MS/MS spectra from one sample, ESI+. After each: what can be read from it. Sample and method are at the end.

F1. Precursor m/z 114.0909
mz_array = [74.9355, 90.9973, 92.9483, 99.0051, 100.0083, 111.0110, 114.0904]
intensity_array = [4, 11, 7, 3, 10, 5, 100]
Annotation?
Best ion formula, uncertain: C6H12NO+. A better scan would help confirm this. It comes off at 8.1 min.

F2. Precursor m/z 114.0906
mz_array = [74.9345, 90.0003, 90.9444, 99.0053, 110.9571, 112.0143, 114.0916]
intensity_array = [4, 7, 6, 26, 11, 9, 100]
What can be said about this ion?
Ion formula C6H12NO+; adduct and structure open. A better scan would help confirm this. It comes off at 8.1 min.

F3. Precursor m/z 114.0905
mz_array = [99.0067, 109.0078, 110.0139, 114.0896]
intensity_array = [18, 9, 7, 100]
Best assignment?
Best ion formula, uncertain: C6H12NO+. It comes off at 8.1 min.

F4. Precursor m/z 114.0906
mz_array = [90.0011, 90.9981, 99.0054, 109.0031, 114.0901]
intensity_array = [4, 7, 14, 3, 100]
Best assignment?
Best ion formula, uncertain: C6H12NO+. A better scan would help confirm this. It comes off at 8.1 min.

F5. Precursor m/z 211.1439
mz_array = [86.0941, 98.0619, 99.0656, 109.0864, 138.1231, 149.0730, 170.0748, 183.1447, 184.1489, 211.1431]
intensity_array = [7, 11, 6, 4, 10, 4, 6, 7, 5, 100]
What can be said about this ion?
Best ion formula, uncertain: C11H19N2O2+. It comes off at 8.1 min.

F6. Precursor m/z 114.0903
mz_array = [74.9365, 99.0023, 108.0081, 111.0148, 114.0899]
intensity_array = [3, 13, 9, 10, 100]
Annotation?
Best ion formula, uncertain: C6H12NO+. A better scan would help confirm this. It comes off at 8.1 min.

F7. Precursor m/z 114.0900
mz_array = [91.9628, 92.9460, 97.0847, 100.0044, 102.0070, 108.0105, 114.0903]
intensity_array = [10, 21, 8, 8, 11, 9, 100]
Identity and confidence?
Best ion formula, uncertain: C6H12NO+. It comes off at 8.1 min.

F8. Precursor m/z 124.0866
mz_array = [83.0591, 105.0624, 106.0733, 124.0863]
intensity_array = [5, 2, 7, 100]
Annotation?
Best ion formula, uncertain: C6H10N3+. It comes off at 8.2 min.

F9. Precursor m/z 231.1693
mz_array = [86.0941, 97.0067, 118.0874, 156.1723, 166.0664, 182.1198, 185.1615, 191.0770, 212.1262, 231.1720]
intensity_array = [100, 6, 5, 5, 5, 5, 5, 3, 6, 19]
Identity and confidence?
Ion formula C11H23N2O3+; adduct and structure open. A better scan would help confirm this. Some main peaks are unassigned, so the spectrum may be mixed. It comes off at 8.2 min.

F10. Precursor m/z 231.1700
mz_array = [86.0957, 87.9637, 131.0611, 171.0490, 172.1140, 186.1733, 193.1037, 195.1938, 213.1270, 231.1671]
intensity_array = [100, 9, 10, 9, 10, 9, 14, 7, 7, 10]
annotation = ["C5H12N+", "", "", "", "", "", "", "", "", "precursor"]
Identity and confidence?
[M+H]+ of C11H22N2O3; a weak lead is H-Ile-Val-OH, CCC(C)C(N)C(=O)NC(C(=O)O)C(C)C or something close to it. Likely class: Carboxylic acids and derivatives. A better scan would help confirm this. It comes off at 8.3 min.
Chance of each structure for C11H22N2O3 [M+H]+: H-Ile-Val-OH, CCC(C)C(N)C(=O)NC(C(=O)O)C(C)C (0.47) | Leucylvaline, CC(C)CC(N)C(=O)NC(C(=O)O)C(C)C (0.06) | none of these (0.47)

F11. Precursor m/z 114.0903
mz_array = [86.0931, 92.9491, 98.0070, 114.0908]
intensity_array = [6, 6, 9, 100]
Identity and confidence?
Best ion formula, uncertain: C6H12NO+. This ion alone may not settle the call. It comes off at 8.3 min.

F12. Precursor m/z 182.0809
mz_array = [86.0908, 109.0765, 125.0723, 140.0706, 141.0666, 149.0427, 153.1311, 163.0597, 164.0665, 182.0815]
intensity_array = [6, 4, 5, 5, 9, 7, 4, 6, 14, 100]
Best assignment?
Ion formula C9H12NO3+; adduct and structure open. A better scan would help confirm this. It comes off at 8.4 min.

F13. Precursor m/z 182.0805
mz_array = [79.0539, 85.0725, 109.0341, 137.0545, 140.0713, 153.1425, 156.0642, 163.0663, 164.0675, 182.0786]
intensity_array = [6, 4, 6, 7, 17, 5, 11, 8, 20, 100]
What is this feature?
Ion formula C9H12NO3+; adduct and structure open. A better scan would help confirm this. It comes off at 8.4 min.

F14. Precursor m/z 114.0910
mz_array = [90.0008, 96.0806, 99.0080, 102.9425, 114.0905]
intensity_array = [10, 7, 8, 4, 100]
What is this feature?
Ion C6H12NO+, likely [M+H]+ of C6H11NO; structure open. It comes off at 8.4 min.

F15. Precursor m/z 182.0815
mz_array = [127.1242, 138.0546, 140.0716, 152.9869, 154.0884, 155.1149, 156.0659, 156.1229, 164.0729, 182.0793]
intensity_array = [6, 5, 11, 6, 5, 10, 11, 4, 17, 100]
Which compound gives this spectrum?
Ion C9H12NO3+, likely [M+H]+ of C9H11NO3; structure open. It comes off at 8.4 min.

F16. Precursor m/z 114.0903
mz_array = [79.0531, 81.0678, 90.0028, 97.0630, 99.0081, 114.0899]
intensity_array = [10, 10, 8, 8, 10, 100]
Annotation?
Best ion formula, uncertain: C6H12NO+. It comes off at 8.5 min.

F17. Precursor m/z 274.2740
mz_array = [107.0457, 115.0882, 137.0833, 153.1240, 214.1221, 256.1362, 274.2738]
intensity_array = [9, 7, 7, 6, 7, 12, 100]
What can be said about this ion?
Ion formula C16H36NO2+; adduct and structure open. A better scan would help confirm this. It comes off at 8.5 min.

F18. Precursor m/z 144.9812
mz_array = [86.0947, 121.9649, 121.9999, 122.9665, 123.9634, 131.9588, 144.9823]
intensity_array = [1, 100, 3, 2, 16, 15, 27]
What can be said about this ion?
Likely inorganic or metal-containing ion. It comes off at 8.5 min.

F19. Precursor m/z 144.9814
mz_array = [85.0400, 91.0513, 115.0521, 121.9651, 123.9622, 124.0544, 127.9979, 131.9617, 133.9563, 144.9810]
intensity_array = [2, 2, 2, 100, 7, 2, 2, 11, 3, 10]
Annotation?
Likely inorganic or metal-containing ion. It comes off at 8.6 min.

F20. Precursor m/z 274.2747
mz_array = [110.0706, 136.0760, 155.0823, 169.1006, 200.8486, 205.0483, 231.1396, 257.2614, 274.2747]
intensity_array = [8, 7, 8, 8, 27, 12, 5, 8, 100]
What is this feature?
Best ion formula, uncertain: C16H36NO2+. A better scan would help confirm this. It comes off at 8.6 min.

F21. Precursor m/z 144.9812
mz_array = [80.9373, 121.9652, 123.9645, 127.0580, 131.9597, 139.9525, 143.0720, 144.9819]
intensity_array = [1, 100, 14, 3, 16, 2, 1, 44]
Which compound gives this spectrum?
Likely inorganic or metal-containing ion. It comes off at 8.6 min.

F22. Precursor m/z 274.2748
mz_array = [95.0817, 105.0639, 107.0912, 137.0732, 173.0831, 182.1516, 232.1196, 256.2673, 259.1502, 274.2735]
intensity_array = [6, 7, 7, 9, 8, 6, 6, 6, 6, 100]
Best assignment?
Best ion formula, uncertain: C16H36NO2+. A better scan would help confirm this. It comes off at 8.6 min.

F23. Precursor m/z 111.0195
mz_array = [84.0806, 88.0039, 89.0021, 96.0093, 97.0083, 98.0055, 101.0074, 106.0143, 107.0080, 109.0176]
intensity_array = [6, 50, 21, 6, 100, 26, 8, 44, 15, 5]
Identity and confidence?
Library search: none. No formula scored well. Fragments with one fitting formula: 96.0093 C4H2NO2+. It comes off at 8.6 min.

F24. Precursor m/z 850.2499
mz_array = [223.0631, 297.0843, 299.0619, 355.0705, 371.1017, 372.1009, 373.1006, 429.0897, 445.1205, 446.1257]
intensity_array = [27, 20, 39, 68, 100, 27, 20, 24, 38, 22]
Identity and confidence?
Likely siloxane background ion. It comes off at 8.8 min.

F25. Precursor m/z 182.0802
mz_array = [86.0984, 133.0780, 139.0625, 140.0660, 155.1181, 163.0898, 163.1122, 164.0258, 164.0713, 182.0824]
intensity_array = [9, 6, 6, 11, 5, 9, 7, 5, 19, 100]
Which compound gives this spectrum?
Ion formula C9H12NO3+; adduct and structure open. A better scan would help confirm this. It comes off at 8.9 min.

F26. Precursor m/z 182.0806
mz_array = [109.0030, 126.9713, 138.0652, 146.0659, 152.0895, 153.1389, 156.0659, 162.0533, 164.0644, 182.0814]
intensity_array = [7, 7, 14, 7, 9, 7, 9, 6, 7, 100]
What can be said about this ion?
Best ion formula, uncertain: C9H12NO3+. A better scan would help confirm this. It comes off at 8.9 min.

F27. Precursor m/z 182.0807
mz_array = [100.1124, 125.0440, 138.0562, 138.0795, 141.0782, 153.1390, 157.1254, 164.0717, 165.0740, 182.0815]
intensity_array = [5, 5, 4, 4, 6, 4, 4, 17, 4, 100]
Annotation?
Best ion formula, uncertain: C9H12NO3+. A better scan would help confirm this. It comes off at 8.9 min.

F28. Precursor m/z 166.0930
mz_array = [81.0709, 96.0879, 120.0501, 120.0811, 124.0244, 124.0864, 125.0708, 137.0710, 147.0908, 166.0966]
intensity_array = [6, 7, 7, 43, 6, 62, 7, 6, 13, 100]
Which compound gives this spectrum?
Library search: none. No formula scored well. Precursor loses C2H6O to 120.0501. It comes off at 8.9 min.

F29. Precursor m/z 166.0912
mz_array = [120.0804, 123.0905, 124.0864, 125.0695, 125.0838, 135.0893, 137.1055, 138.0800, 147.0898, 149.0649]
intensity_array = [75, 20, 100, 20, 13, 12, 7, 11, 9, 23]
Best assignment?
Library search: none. No formula scored well. Precursor loses NH3 to 149.0649. It comes off at 9.0 min.

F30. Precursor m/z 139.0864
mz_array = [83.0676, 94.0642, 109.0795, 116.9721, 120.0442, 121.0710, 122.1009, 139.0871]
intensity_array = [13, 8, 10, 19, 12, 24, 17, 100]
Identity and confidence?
Best ion formula, uncertain: C7H11N2O+. It comes off at 9.0 min.

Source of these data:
Organism or sample type: Escherichia coli
Instrument: maXis 4G
Study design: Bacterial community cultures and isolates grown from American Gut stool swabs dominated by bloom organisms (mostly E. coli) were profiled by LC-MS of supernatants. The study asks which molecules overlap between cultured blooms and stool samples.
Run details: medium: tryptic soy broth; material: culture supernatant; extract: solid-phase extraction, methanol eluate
Study: AMG Bloom Attack
Tags: bacteria, cultures, bloom
MassIVE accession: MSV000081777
